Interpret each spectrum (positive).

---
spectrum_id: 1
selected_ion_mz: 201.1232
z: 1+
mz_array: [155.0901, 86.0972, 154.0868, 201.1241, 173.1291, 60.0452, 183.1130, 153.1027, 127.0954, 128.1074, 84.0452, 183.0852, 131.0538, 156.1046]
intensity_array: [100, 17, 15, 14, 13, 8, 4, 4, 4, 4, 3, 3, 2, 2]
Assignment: Composition C9H17N2O3+; not identified further. Much of the strong signal is not assigned to this ion. RT = 6.0 min

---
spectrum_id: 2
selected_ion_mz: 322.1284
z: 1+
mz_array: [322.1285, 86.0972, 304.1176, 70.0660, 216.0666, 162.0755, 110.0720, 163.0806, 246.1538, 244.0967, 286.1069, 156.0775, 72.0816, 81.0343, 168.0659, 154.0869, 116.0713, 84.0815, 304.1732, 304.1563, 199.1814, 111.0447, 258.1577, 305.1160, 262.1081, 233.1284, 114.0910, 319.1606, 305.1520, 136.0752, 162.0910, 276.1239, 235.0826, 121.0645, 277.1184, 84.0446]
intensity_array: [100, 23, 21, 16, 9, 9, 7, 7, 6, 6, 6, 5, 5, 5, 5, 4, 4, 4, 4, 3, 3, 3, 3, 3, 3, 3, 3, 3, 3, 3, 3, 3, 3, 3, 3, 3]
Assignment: Composition C16H20NO6+; not identified further. RT = 6.0 min

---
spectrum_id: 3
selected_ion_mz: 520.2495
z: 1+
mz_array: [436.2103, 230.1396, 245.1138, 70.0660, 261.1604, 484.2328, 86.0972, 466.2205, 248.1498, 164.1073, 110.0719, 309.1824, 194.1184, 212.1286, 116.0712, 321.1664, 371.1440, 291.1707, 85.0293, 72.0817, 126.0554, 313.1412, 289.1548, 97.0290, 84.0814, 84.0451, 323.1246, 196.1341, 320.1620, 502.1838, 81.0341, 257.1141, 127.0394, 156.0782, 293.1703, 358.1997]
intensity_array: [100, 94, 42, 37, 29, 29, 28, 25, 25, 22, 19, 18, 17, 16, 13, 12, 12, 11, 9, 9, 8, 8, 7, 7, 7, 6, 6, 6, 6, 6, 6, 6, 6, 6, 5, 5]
ann: ["C21H30N3O7+ (loss of CH8O4)", "C11H20NO4+", "C10H17N2O5+", "C4H8N+", "C15H21N2O2+", "C22H34N3O9+ (loss of 2 H2O)", "C5H12N+", "C22H32N3O8+ (loss of 3 H2O)", "C11H22NO5+", "C10H14NO+", "C5H8N3+", "C16H25N2O4+", "C11H16NO2+", "C11H18NO3+", "C5H10NO2+", "C13H25N2O7+", null, "C16H23N2O3+", "C4H5O2+", "C4H10N+", "C6H8NO2+", "C14H21N2O6+", null, "C5H5O2+", "C5H10N+", "C4H6NO+", null, "C11H18NO2+", null, null, "C5H5O+", "C11H17N2O5+", "C6H7O3+", "C6H10N3O2+", null, "C16H28N3O6+"]
Assignment: Ion C22H38N3O11+, likely [M+H]+ of C22H37N3O11; structure open. Estimated probability 0.83. RT = 6.1 min

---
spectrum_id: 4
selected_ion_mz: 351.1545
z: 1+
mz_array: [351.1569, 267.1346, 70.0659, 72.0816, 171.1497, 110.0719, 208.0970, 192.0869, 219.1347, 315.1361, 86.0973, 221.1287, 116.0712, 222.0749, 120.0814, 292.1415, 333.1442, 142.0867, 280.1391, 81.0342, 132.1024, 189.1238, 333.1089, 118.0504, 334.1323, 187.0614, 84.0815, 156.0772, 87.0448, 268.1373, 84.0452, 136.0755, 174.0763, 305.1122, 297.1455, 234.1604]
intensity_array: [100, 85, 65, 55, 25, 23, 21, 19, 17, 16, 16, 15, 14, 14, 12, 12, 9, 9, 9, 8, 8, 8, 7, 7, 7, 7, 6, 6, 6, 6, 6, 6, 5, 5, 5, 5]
ann: ["C17H23N2O6+ precursor", "C13H19N2O4+ (loss of C4H4O2)", "C4H8N+", "C4H10N+", "C9H19N2O+", null, "C11H14NO3+", "C7H14NO5+", "C9H19N2O4+", "C17H19N2O4+ (loss of 2 H2O)", "C5H12N+", "C12H17N2O2+", "C5H10NO2+", null, "C8H10N+", null, null, "C7H12NO2+", null, "C5H5O+", "C6H14NO2+", "C8H17N2O3+", null, "C4H8NO3+", null, "C8H11O5+", "C5H10N+", null, "C4H7O2+", null, "C4H6NO+", "C8H10NO+", "C7H12NO4+", null, "C14H21N2O5+ (loss of C3H2O)", null]
Assignment: Ion C17H23N2O6+, likely [M+H]+ of C17H22N2O6; structure open. Likely class: Carboxylic acids and derivatives. Estimated probability 0.79. RT = 6.1 min

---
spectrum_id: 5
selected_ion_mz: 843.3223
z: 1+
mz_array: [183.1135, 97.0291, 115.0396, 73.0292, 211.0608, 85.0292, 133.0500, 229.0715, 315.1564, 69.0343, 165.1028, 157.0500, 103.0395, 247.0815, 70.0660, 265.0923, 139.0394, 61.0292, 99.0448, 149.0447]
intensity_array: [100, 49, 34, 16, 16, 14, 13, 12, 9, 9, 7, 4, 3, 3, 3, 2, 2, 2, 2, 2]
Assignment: Small ions: 165.1028 C9H13N2O+, 115.0396 C5H7O3+, 97.0291 C5H5O2+, 85.0292 C4H5O2+, 73.0292 C3H5O2+, 69.0343 C4H5O+. Formula: undetermined. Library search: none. RT = 6.0 min

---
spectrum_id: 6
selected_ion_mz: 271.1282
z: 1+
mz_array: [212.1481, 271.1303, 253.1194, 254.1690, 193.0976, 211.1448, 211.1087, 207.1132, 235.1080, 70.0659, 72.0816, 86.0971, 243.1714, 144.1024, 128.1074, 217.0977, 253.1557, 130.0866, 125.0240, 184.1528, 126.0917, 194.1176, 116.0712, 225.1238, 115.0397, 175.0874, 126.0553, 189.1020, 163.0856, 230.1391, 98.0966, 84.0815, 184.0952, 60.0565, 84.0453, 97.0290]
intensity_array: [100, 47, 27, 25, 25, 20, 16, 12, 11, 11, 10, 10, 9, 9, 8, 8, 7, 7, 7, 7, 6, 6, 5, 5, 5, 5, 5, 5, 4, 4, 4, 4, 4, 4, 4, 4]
ann: [null, "C12H19N2O5+ precursor", "C12H17N2O4+ (loss of H2O)", null, "C10H13N2O2+ (loss of C2H6O3)", null, "C10H15N2O3+ (loss of C2H4O2)", "C11H15N2O2+ (loss of CH2O2 + H2O)", "C12H15N2O3+ (loss of 2 H2O)", "C4H8N+", "C4H10N+", "C5H12N+", null, "C7H14NO2+", "C7H14NO+", "C12H13N2O2+ (loss of 3 H2O)", null, "C6H12NO2+", "C6H5O3+", null, "C7H12NO+", "C11H16NO2+ (loss of CH3NO3)", "C5H10NO2+", "C11H17N2O3+ (loss of CH2O2)", "C5H7O3+", "C10H11N2O+ (loss of C2H8O4)", "C6H8NO2+", null, null, null, null, null, null, null, null, null]
Assignment: Ion formula probably C12H19N2O5+. This scan alone may not settle the call. Estimated probability 0.71. RT = 6.0 min

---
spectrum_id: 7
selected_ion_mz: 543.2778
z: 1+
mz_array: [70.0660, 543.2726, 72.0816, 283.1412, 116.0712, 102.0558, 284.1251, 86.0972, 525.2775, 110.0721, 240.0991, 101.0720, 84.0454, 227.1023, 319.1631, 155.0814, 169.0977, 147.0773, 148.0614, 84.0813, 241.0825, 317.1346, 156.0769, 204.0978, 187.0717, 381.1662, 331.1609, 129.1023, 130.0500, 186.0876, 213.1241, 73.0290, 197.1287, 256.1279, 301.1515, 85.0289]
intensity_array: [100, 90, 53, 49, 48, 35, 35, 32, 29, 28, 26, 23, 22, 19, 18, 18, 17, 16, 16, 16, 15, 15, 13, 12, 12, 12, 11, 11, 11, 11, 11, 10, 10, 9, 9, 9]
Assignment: Small ions: 169.0977 C8H13N2O2+, 156.0769 C6H10N3O2+, 148.0614 C5H10NO4+, 147.0773 C5H11N2O3+, 130.0500 C5H8NO3+, 116.0712 C5H10NO2+, 110.0721 C5H8N3+, 102.0558 C4H8NO2+, 101.0720 C4H9N2O+, 86.0972 C5H12N+, 85.0289 C4H5O2+, 84.0813 C5H10N+, 84.0454 C4H6NO+, 73.0290 C3H5O2+, 72.0816 C4H10N+, 70.0660 C4H8N+. Commonly read as 110.0721 (histidine immonium), 86.0972 (leucine or isoleucine immonium), 84.0813 (lysine or pipecolate immonium), though other structures fit. Formula: undetermined. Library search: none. RT = 6.0 min

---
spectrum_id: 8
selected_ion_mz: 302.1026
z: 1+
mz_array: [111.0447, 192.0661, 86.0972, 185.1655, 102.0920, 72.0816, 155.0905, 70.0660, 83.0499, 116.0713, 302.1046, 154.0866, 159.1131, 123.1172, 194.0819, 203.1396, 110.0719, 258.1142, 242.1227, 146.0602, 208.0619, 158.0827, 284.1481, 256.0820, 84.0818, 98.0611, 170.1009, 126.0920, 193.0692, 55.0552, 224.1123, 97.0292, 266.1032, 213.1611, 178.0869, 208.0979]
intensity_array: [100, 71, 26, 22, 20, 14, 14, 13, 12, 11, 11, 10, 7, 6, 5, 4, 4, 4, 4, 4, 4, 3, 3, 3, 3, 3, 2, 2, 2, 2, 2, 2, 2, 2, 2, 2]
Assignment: Formula candidates: C16H16NO5+, score 0.74. If right, neutral C16H15NO5, [M+H]+. Assuming C16H16NO5+: fragments: 194.0819 C10H12NO3+, 192.0661 C10H10NO3+, 154.0866 C8H12NO2+, 116.0713 C5H10NO2+, 111.0447 C6H7O2+, 83.0499 C5H7O+, 72.0816 C4H10N+, 70.0660 C4H8N+. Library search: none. RT = 6.0 min

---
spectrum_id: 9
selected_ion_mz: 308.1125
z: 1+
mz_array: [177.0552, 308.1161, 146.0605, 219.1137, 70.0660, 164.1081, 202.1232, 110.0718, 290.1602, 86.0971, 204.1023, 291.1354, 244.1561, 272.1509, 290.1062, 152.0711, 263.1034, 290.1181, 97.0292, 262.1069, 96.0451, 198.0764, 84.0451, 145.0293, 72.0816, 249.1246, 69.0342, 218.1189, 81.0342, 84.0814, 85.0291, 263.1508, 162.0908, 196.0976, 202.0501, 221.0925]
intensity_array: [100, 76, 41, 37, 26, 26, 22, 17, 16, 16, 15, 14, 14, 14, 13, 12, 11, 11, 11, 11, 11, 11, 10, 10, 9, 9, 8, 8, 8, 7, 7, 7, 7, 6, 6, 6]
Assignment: Precursor loses C6H10O5 to 146.0605. Small ions: 164.1081 C10H14NO+, 152.0711 C8H10NO2+, 110.0718 C5H8N3+, 97.0292 C5H5O2+, 96.0451 C5H6NO+, 86.0971 C5H12N+, 85.0291 C4H5O2+, 84.0814 C5H10N+, 84.0451 C4H6NO+, 81.0342 C5H5O+, 72.0816 C4H10N+, 70.0660 C4H8N+, 69.0342 C4H5O+. Commonly read as 110.0718 (histidine immonium), 86.0971 (leucine or isoleucine immonium), 70.0660 (proline immonium), though other structures fit. Formula: undetermined. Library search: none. RT = 6.0 min

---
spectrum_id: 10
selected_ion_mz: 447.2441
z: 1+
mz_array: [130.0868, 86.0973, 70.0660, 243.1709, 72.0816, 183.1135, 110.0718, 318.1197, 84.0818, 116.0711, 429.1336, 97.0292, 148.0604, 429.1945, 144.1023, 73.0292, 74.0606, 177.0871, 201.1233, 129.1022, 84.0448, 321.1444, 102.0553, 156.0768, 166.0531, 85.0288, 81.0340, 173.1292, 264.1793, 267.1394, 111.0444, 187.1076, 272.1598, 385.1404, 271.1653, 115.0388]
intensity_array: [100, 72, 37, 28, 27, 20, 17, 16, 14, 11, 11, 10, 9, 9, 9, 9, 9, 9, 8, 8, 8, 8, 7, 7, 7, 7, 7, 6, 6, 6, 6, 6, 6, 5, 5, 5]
ann: ["C6H12NO2+", "C5H12N+", "C4H8N+", "C12H23N2O3+", "C4H10N+", "C9H15N2O2+", "C5H8N3+", "C13H20NO8+", "C5H10N+", "C5H10NO2+", null, "C5H5O2+", "C5H10NO4+", null, "C7H14NO2+", "C3H5O2+", "C3H8NO+", "C6H13N2O4+", null, "C6H13N2O+", "C4H6NO+", null, "C4H8NO2+", "C6H10N3O2+", null, "C4H5O2+", "C5H5O+", "C8H17N2O2+", null, null, "C6H7O2+", "C8H15N2O3+", null, null, null, "C5H7O3+"]
Assignment: Ion C19H35N4O8+, likely [M+H]+ of C19H34N4O8; structure open. This scan alone may not settle the call. Estimated probability 0.73. RT = 6.0 min

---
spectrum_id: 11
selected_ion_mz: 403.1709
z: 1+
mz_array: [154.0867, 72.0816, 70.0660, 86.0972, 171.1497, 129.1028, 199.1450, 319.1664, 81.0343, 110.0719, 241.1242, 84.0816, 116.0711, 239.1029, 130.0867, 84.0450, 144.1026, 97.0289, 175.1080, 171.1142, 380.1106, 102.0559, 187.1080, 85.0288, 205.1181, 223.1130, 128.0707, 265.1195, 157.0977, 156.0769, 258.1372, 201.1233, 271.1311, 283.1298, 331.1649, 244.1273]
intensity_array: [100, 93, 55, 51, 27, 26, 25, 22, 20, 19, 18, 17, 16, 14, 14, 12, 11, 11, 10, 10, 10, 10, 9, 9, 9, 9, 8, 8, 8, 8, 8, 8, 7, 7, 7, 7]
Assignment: Formula candidates: C17H27N2O9+, score 0.70. Assuming C17H27N2O9+: fragment formulas: 283.1298 C13H19N2O5+, 271.1311 C12H19N2O5+, 265.1195 C13H17N2O4+, 241.1242 C16H17O2+, 239.1029 C11H15N2O4+, 223.1130 C16H15O+, 201.1233 C9H17N2O3+, 199.1450 C10H19N2O2+, 187.1080 C8H15N2O3+, 175.1080 C7H15N2O3+, 171.1497 C9H19N2O+, 171.1142 C8H15N2O2+, 157.0977 C7H13N2O2+, 154.0867 C8H12NO2+, 144.1026 C7H14NO2+, 130.0867 C6H12NO2+, 129.1028 C6H13N2O+, 128.0707 C6H10NO2+, 116.0711 C5H10NO2+, 102.0559 C4H8NO2+, 97.0289 C5H5O2+, 86.0972 C5H12N+, 85.0288 C4H5O2+, 84.0816 C5H10N+, 84.0450 C4H6NO+, 81.0343 C5H5O+, 72.0816 C4H10N+, 70.0660 C4H8N+. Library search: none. RT = 6.1 min

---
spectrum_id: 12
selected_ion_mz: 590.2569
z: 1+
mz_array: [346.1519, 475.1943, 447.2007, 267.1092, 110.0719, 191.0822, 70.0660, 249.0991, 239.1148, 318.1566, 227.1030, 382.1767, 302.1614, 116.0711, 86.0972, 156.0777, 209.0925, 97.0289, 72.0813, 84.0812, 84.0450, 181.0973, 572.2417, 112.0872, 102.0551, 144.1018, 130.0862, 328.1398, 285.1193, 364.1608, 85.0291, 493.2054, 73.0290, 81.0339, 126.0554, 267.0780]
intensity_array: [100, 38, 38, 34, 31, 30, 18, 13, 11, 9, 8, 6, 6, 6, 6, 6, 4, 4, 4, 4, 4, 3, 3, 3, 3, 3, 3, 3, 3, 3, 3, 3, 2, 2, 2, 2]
ann: [null, "C21H27N6O7+", "C20H27N6O6+", null, "C5H8N3+", "C10H11N2O2+", "C4H8N+", "C11H13N4O3+", "C10H15N4O3+", null, "C10H15N2O4+", null, null, "C5H10NO2+", "C5H12N+", "C6H10N3O2+", "C10H13N2O3+", "C5H5O2+", "C4H10N+", "C5H10N+", null, null, null, null, null, null, null, null, null, null, null, null, null, null, null, null]
Assignment: Ion C26H36N7O9+, likely [M+H]+ of C26H35N7O9; structure open. Estimated probability 0.90. RT = 6.0 min

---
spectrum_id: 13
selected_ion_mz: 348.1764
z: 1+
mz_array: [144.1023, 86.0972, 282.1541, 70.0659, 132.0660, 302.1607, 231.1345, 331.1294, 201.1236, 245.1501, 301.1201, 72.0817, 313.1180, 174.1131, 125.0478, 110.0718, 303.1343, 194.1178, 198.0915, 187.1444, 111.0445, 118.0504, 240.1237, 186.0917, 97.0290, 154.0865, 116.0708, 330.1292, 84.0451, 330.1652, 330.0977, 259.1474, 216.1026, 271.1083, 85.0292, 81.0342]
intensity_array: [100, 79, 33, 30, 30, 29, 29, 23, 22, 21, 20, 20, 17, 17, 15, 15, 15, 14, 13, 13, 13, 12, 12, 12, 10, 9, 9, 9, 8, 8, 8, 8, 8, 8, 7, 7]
ann: ["C7H14NO2+", "C5H12N+", null, "C4H8N+", "C5H10NO3+", null, "C10H19N2O4+", null, "C9H17N2O3+", "C11H21N2O4+", null, "C4H10N+", null, "C8H16NO3+", "C6H7NO2+•", "C5H8N3+", null, "C11H16NO2+", "C13H12NO+", "C9H19N2O2+", "C6H7O2+", "C4H8NO3+", "C12H18NO4+", "C12H12NO+", "C5H5O2+", "C8H12NO2+", "C5H10NO2+", null, "C4H6NO+", null, null, null, "C13H14NO2+", null, "C4H5O2+", "C5H5O+"]
Assignment: Ion formula probably C14H26N3O7+. This spectrum alone may not be enough to confirm it. Estimated probability 0.59. RT = 6.0 min

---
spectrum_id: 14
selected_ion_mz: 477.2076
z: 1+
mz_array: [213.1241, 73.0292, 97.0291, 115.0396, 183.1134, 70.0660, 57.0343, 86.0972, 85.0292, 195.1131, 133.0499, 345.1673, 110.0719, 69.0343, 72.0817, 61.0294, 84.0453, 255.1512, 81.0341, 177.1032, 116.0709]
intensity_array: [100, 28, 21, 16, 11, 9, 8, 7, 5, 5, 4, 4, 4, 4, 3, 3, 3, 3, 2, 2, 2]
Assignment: Formula candidates: C20H33N2O11+, score 0.73. Assuming C20H33N2O11+: main product ions: 213.1241 C10H17N2O3+, 195.1131 C10H15N2O2+, 183.1134 C9H15N2O2+, 115.0396 C5H7O3+, 97.0291 C5H5O2+, 86.0972 C5H12N+, 85.0292 C4H5O2+, 73.0292 C3H5O2+, 70.0660 C4H8N+, 57.0343 C3H5O+. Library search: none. RT = 6.0 min

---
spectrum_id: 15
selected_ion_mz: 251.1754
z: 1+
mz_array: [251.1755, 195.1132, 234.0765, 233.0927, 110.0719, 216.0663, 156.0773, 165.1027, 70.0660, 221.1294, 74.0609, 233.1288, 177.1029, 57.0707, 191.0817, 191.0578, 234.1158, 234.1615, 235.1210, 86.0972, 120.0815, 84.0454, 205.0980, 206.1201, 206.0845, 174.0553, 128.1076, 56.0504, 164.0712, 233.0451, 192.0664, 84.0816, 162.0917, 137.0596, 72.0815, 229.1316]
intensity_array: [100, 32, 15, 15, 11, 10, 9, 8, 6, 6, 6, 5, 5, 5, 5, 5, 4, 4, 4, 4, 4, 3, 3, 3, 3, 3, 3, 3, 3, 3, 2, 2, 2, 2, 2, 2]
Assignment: Precursor loses C4H8 to 195.1132. Small ions: 165.1027 C9H13N2O+, 128.1076 C7H14NO+, 120.0815 C8H10N+, 86.0972 C5H12N+, 84.0816 C5H10N+, 84.0454 C4H6NO+, 74.0609 C3H8NO+, 72.0815 C4H10N+, 70.0660 C4H8N+, 57.0707 C4H9+, 56.0504 C3H6N+. Commonly read as 70.0660 (proline immonium), though other structures fit. Formula: undetermined. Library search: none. RT = 6.0 min

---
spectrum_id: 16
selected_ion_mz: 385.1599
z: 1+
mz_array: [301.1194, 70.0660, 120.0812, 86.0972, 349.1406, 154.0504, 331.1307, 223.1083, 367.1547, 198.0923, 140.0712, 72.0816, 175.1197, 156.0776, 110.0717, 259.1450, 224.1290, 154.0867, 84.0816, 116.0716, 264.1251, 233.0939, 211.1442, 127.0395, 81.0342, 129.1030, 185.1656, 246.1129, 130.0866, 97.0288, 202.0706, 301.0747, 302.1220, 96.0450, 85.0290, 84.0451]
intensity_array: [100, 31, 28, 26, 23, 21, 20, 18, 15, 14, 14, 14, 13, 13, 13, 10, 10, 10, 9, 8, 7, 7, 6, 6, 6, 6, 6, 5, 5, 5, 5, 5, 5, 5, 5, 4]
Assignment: Precursor loses 2 H2O to 349.1406, 3 H2O to 331.1307, C6H10O5 to 223.1083. Small ions: 156.0776 C6H10N3O2+, 154.0867 C8H12NO2+, 154.0504 C7H8NO3+, 140.0712 C7H10NO2+, 130.0866 C6H12NO2+, 129.1030 C6H13N2O+, 127.0395 C6H7O3+, 120.0812 C8H10N+, 116.0716 C5H10NO2+, 110.0717 C5H8N3+, 97.0288 C5H5O2+, 86.0972 C5H12N+, 84.0816 C5H10N+, 81.0342 C5H5O+, 72.0816 C4H10N+, 70.0660 C4H8N+. Commonly read as 120.0812 (phenylalanine immonium), 86.0972 (leucine or isoleucine immonium), 70.0660 (proline immonium), though other structures fit. Formula: undetermined. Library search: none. RT = 6.0 min

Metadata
Source given for the study: cereal vinegar sediment (food)
Instrument: Q Exactive HF-X
Run details: extract: 80% methanol; material: cereal vinegar sediment; method: positive mode, HSS T3, Q Exactive HF-X
Study: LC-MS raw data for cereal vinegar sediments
Tags: cereal vinegar sediment, LC-MS
MassIVE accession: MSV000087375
